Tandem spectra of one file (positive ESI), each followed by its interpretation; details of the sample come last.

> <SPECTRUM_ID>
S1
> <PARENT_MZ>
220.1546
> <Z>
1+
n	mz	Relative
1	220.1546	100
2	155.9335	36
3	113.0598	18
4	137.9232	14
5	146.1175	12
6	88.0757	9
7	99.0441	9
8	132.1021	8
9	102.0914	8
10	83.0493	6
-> C10H22NO4+; most likely C10H21NO4 as [M+H]+. No structure assigned. Estimated probability 0.84. Elutes at 0.7 min.
Peak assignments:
  220.1546 precursor
  146.1175 C7H16NO2+ loss of C3H6O2
  132.1021 C6H14NO2+ loss of C4H8O2
  113.0598 C6H9O2+
  102.0914 C5H12NO+
  99.0441 C5H7O2+
  88.0757 C4H10NO+
  83.0493 C5H7O+

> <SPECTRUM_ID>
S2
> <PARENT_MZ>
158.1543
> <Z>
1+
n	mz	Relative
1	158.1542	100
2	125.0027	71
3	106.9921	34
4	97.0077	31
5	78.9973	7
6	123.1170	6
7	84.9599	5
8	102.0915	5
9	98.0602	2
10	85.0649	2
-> Ion formula probably C9H20NO+. A better scan would help confirm this. Some main peaks are unassigned, so the spectrum may be mixed. Elutes at 0.9 min.

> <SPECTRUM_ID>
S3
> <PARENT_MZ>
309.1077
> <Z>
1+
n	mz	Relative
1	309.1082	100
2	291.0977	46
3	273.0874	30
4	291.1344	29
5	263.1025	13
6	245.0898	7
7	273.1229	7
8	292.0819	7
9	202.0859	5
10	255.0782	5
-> C14H17N2O6+; most likely C14H16N2O6 as [M+H]+. No structure assigned. Estimated probability 0.78. Elutes at 1.5 min.
Peak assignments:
  309.1082 precursor
  292.0819 C14H14NO6+ loss of NH3
  291.0977 C14H15N2O5+ loss of H2O
  273.0874 C14H13N2O4+ loss of 2 H2O
  263.1025 C13H15N2O4+ loss of CH2O2
  245.0898 C10H15NO6+•
  202.0859 C12H12NO2+

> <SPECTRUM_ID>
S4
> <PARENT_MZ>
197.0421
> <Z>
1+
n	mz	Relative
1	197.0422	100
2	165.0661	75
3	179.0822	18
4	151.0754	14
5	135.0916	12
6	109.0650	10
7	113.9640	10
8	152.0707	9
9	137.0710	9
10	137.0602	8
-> No confident formula. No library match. Elutes at 1.5 min.

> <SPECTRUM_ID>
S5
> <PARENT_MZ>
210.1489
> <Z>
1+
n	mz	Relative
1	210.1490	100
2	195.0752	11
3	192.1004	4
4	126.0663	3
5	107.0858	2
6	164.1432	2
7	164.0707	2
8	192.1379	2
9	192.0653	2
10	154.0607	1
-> Ion formula probably C12H20NO2+. Elutes at 1.8 min.

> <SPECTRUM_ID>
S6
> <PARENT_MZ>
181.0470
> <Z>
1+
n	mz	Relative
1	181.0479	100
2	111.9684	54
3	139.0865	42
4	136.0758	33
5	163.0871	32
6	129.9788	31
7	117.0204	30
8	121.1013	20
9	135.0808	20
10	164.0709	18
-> Ion formula probably C7H10NaO4+. Another ion of the same compound would help confirm this. Elutes at 2.0 min.

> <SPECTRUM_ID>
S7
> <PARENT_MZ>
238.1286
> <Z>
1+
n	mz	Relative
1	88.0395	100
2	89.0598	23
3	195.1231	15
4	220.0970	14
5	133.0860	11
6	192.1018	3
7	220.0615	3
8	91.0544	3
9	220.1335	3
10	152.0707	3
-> [M+H]+ of C9H19NO6, probably 2-[2-[2-(2-hydroxyethoxy)ethoxy]ethoxy]ethyl carbamate, NC(=O)OCCOCCOCCOCCO. Class: Carboxylic acids and derivatives. Estimated probability 0.73. Elutes at 2.2 min.
Peak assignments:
  195.1231 C8H19O5+ loss of HNCO
  133.0860 C6H13O3+
  89.0598 C4H9O2+
  88.0395 C3H6NO2+
Structure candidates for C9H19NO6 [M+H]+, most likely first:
  2-[2-[2-(2-hydroxyethoxy)ethoxy]ethoxy]ethyl carbamate, NC(=O)OCCOCCOCCOCCO, p=73%
  other, p=27%

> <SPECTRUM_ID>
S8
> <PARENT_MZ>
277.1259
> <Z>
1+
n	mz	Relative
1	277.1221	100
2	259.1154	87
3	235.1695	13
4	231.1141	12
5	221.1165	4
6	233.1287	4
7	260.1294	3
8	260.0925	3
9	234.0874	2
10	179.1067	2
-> Mass differences fit H2O to 259.1154. Tentative formulas, best first: C16H21O2S+ 0.51. If right, neutral C16H20O2S, [M+H]+. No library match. Elutes at 2.3 min.

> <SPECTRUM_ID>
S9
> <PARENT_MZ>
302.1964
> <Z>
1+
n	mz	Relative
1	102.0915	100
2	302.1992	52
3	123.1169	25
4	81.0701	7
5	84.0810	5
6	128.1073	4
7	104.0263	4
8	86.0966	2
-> Tentative formulas, best first: C15H28NO5+ 0.71. If right, neutral C15H27NO5, [M+H]+. Assuming C15H28NO5+: fragments: 123.1169 C9H15+, 102.0915 C5H12NO+, 84.0810 C5H10N+, 81.0701 C6H9+. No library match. Elutes at 2.3 min.

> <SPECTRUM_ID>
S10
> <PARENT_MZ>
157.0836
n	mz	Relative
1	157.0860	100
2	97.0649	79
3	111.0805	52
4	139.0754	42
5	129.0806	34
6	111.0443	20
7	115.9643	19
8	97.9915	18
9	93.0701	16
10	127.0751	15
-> Composition C6H14NaO3+; not identified further. Another ion of the same compound would help confirm this. Elutes at 2.4 min.

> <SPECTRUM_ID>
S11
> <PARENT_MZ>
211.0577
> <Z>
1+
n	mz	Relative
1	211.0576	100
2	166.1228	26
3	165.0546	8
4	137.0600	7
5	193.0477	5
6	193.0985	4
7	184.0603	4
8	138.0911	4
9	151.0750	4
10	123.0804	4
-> Mass differences fit H2O to 193.0477. No confident formula. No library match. Elutes at 2.4 min.

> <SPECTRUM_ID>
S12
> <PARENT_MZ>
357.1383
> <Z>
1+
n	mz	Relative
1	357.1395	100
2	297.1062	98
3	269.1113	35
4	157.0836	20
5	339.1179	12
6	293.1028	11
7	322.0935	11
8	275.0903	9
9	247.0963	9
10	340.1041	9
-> Tentative formulas, best first: C18H21N4O2S+ 0.28. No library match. Elutes at 2.6 min.

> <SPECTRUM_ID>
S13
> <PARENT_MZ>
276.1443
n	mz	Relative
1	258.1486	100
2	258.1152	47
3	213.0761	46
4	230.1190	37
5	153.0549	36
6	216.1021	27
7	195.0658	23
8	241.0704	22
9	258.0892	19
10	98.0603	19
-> Composition C12H22NO6+; not identified further. A better scan would help confirm this. Elutes at 2.6 min.

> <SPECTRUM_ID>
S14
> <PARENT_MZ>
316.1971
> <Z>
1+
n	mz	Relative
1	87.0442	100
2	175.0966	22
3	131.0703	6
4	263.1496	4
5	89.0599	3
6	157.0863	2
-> Ion formula probably C12H30NO8+. Estimated probability 0.66. Elutes at 2.6 min.
Peak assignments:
  263.1496 C12H23O6+ loss of 2 H2O + NH3
  131.0703 C6H11O3+
  87.0442 C4H7O2+

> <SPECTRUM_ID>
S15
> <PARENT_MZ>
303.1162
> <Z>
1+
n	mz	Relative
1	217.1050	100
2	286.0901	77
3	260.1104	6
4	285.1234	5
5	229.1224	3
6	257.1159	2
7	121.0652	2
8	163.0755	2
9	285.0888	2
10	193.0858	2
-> C10H20N2NaO7+; most likely C10H20N2O7 as [M+Na]+. No structure assigned. Class: Carboxylic acids and derivatives. Another ion of the same compound would help confirm this. Estimated probability 0.87. Elutes at 2.7 min.
Peak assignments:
  286.0901 C10H17NNaO7+ loss of NH3
  260.1104 C9H19NNaO6+ loss of HNCO
  217.1050 C8H18NaO5+ loss of C2H2N2O2

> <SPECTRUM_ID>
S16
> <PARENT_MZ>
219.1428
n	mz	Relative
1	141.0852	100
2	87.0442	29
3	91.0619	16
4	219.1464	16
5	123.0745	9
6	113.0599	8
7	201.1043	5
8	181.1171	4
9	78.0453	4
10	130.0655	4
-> Low-mass fragments fit 87.0442 C4H7O2+. No confident formula. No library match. Elutes at 2.7 min.

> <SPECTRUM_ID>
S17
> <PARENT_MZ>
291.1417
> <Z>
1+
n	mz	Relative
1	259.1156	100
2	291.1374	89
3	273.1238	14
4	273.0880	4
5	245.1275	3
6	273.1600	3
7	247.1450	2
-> Mass differences fit CH4O to 259.1156. Tentative formulas, best first: C17H23O2S+ 0.22. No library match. Elutes at 2.7 min.

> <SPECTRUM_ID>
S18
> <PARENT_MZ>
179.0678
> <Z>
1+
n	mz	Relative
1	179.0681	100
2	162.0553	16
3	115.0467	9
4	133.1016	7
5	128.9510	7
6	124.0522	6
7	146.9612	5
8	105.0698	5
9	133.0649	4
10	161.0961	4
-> Ion formula probably C8H12NaO3+. A better scan would help confirm this. Elutes at 2.7 min.

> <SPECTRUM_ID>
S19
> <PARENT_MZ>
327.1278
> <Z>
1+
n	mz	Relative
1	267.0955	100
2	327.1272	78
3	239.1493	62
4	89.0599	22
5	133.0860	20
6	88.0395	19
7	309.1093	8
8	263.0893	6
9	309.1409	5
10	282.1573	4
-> Low-mass fragments fit 133.0860 C6H13O3+, 89.0599 C4H9O2+, 88.0395 C3H6NO2+. No confident formula. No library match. Elutes at 2.8 min.

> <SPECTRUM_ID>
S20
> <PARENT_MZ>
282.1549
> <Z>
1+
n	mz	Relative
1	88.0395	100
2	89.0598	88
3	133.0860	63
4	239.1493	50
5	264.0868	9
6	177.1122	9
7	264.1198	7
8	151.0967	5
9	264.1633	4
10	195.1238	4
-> Tentatively NC(=O)OCCOCCOCCOCCOCCO (C11H23NO7, [M+H]+). Class: Carboxylic acids and derivatives. Estimated probability 0.67. Elutes at 2.8 min.
Peak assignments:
  239.1493 C10H23O6+ loss of HNCO
  195.1238 C8H19O5+ loss of C3H5NO2
  177.1122 C8H17O4+
  151.0967 C6H15O4+
  133.0860 C6H13O3+
  89.0598 C4H9O2+
  88.0395 C3H6NO2+
Structure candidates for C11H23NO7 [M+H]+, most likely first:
  NC(=O)OCCOCCOCCOCCOCCO, p=67%
  other, p=33%

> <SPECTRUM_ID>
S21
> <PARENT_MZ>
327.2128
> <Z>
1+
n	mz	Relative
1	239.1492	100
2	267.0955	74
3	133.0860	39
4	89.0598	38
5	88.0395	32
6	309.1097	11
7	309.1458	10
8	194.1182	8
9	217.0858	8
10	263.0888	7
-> Low-mass fragments fit 133.0860 C6H13O3+, 89.0598 C4H9O2+, 88.0395 C3H6NO2+. No confident formula. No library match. Elutes at 2.8 min.

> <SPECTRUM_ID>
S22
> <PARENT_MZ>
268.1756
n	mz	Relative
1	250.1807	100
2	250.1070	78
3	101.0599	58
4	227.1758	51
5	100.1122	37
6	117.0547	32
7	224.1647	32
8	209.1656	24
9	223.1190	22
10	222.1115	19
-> Composition C11H26NO6+; not identified further. A better scan would help confirm this. Elutes at 2.9 min.

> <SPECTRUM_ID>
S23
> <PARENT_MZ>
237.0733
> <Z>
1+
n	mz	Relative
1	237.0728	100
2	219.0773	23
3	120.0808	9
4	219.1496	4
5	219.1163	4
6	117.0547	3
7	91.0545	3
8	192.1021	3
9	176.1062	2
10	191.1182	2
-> Low-mass fragments fit 117.0547 C5H9O3+, 91.0545 C7H7+. No confident formula. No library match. Elutes at 3.0 min.

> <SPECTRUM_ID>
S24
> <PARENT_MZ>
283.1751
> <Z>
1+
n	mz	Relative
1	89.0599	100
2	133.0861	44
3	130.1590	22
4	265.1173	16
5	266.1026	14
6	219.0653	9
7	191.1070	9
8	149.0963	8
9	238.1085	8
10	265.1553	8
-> Low-mass fragments fit 133.0861 C6H13O3+, 130.1590 C8H20N+, 89.0599 C4H9O2+. No confident formula. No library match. Elutes at 3.0 min.

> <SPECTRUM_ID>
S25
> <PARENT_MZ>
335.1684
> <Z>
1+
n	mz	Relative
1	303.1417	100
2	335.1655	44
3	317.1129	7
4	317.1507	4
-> Ion formula probably C13H28NaO8+. Another ion of the same compound would help confirm this. Estimated probability 0.72. Elutes at 3.1 min.
Peak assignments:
  335.1655 precursor
  303.1417 C12H24NaO7+ loss of CH4O

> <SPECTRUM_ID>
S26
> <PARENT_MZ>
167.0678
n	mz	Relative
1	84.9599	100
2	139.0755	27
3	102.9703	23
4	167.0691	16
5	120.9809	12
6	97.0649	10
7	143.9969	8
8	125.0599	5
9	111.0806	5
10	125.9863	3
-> Reads as inorganic or metal-containing ion. A better scan would help confirm this. Estimated probability 0.78. Elutes at 3.1 min.

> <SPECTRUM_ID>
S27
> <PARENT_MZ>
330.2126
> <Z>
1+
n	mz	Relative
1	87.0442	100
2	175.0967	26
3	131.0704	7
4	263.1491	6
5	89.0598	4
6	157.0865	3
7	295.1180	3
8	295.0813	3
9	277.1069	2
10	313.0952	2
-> C13H32NO8+; most likely C13H28O8 as [M+NH4]+. No structure assigned. A better scan would help confirm this. Estimated probability 0.86. Elutes at 3.2 min.
Peak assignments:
  263.1491 C12H23O6+ loss of CH9NO2
  175.0967 C8H15O4+
  131.0704 C6H11O3+
  87.0442 C4H7O2+

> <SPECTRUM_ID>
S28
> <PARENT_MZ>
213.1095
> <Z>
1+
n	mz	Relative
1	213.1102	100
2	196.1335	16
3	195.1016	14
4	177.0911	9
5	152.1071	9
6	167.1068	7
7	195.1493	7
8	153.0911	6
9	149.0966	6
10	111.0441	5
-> Ion formula probably C9H18NaO4+. Elutes at 3.2 min.

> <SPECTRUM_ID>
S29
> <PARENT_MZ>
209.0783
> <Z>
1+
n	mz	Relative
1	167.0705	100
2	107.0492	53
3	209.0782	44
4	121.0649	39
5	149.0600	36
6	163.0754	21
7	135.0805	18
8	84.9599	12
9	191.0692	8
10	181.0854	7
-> Ion formula probably C9H14NaO4+. Estimated probability 0.59. Elutes at 3.2 min.
Peak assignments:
  209.0782 precursor
  167.0705 C9H11O3+ loss of H3NaO
  149.0600 C9H9O2+ loss of H5NaO2
  135.0805 C9H11O+ loss of H3NaO3
  121.0649 C8H9O+ loss of CH5NaO3
  107.0492 C7H7O+

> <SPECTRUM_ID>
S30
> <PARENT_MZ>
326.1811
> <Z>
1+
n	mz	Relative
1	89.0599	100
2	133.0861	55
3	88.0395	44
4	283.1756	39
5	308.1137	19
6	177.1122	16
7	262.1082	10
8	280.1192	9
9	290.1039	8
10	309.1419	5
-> [M+H]+ of C13H27NO8, probably NC(=O)OCCOCCOCCOCCOCCOCCO. Class: Carboxylic acids and derivatives. Estimated probability 0.71. Elutes at 3.2 min.
Peak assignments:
  283.1756 C12H27O7+ loss of HNCO
  177.1122 C8H17O4+
  133.0861 C6H13O3+
  89.0599 C4H9O2+
  88.0395 C3H6NO2+
Structure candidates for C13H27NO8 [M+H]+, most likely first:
  NC(=O)OCCOCCOCCOCCOCCOCCO, p=71%
  other, p=29%

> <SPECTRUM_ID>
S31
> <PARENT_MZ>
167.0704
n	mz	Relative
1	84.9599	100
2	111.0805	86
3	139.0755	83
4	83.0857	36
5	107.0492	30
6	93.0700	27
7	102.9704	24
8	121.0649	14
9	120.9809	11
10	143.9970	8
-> Composition C9H11O3+; not identified further. Estimated probability 1.00. Elutes at 3.3 min.
Peak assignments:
  139.0755 C8H11O2+ loss of CO
  121.0649 C8H9O+ loss of CH2O2
  111.0805 C7H11O+ loss of C2O2
  107.0492 C7H7O+ loss of C2H4O2
  93.0700 C7H9+ loss of C2H2O3
  83.0857 C6H11+ loss of C3O3

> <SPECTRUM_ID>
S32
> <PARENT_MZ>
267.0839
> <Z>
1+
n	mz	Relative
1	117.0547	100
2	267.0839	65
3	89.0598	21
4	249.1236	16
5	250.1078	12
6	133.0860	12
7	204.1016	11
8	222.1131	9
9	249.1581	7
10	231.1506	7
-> Ion formula probably C11H16NaO6+. Another ion of the same compound would help confirm this. Estimated probability 0.74. Elutes at 3.4 min.
Peak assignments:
  267.0839 precursor
  133.0860 C6H13O3+
  117.0547 C5H9O3+
  89.0598 C4H9O2+

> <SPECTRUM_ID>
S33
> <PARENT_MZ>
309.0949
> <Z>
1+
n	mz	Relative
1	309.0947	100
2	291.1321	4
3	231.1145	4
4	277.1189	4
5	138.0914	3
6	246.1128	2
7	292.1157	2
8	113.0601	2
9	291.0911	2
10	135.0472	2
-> Composition C13H18NaO7+; not identified further. Another ion of the same compound would help confirm this. Elutes at 3.4 min.

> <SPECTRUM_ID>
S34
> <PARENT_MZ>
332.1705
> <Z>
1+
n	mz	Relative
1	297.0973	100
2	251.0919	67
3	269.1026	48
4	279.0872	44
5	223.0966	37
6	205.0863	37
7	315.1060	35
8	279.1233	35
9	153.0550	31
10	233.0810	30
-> Ion formula probably C15H26NO7+. The call may need more than this one scan. Estimated probability 0.58. Elutes at 3.5 min.
Peak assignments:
  279.1233 C15H19O5+ loss of 2 H2O + NH3
  269.1026 C13H17O6+ loss of C2H9NO
  251.0919 C13H15O5+ loss of C2H11NO2
  233.0810 C13H13O4+ loss of C2H13NO3
  223.0966 C12H15O4+
  205.0863 C12H13O3+
  153.0550 C8H9O3+

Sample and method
Source given for the study: environmental samples
MS platform: Q Exactive
Preparation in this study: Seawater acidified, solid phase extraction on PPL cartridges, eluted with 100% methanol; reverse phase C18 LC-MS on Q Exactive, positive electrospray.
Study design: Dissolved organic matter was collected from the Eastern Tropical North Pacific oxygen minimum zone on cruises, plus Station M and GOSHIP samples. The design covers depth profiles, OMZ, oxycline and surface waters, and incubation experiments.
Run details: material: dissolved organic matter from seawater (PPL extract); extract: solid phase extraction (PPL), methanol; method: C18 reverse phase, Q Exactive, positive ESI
Study: Lab ETNP 2017 and 2018
